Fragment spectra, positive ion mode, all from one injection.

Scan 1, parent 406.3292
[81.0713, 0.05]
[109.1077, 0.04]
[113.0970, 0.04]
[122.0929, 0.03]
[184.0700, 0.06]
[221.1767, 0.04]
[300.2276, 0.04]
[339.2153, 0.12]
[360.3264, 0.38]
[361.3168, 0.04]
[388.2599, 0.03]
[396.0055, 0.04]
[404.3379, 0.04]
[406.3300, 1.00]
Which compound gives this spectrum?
Tentative composition C25H44NO3+. This scan alone may not settle the call. Observed at 456 s.
Annotated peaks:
406.3300 = precursor
360.3264 = C24H42NO+
221.1767 = C14H23NO+•
113.0970 = C7H13O+

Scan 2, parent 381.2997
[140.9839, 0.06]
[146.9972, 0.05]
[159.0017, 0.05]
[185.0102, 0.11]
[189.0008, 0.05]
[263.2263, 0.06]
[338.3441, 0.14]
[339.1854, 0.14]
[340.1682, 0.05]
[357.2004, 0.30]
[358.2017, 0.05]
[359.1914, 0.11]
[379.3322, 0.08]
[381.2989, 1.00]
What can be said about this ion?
Tentative composition C23H41O4+. This scan alone may not settle the call. Observed at 455 s.

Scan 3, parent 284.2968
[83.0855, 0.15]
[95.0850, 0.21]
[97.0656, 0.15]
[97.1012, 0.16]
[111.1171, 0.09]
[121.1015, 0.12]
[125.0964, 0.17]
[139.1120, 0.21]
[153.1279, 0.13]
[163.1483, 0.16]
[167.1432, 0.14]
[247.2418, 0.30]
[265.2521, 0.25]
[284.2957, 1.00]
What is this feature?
Tentative composition C18H38NO+. Observed at 459 s.

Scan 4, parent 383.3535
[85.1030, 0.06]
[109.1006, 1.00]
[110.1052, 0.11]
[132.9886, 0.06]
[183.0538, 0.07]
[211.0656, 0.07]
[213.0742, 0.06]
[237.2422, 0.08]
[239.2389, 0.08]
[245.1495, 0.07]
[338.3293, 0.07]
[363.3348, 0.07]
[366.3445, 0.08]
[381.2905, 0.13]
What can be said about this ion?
Tentative composition C24H47O3+. Observed at 462 s.
Annotated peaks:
109.1006 = C8H13+

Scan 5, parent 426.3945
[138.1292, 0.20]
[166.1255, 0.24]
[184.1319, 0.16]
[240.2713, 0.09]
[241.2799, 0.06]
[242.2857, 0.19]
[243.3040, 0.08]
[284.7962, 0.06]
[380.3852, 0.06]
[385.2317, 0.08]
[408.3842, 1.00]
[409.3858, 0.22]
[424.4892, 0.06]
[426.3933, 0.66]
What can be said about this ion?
Ion C26H52NO3+, likely [M+H]+ of C26H51NO3; structure open. This scan alone may not settle the call. Observed at 465 s.
Annotated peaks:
426.3933 = precursor
408.3842 = C26H50NO2+
242.2857 = C16H36N+
184.1319 = C10H18NO2+

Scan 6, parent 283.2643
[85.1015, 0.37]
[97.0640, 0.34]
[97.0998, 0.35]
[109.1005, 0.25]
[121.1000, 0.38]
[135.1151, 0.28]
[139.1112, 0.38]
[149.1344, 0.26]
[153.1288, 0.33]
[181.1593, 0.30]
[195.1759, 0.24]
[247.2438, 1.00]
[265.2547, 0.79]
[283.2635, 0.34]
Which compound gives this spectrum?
Composition C18H35O2+; not identified further. This scan alone may not settle the call. Observed at 456 s.

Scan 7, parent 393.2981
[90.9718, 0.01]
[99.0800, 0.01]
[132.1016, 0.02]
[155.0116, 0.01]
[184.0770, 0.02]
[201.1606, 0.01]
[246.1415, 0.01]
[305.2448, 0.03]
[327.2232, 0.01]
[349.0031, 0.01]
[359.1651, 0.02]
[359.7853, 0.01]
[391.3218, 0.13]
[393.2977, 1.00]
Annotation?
Tentative composition C24H41O4+. This scan alone may not settle the call. Observed at 460 s.

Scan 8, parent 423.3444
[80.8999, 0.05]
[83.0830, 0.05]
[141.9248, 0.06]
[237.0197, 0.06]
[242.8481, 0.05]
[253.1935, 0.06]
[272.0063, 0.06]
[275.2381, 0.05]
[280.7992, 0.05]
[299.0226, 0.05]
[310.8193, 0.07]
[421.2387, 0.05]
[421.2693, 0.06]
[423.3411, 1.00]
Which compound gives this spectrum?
Composition C24H48NaO4+; not identified further. This ion alone may not settle the call. Observed at 461 s.

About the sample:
Organism: Homo sapiens
Mass spectrometer: impact
Study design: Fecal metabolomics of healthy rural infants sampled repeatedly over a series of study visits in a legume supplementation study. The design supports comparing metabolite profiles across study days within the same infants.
Extract: ethanol-water (9:1)
Method: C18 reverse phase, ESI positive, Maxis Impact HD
Time: day 6
Clinical group: healthy
Material: feces
Dataset: Malawi Legume Study
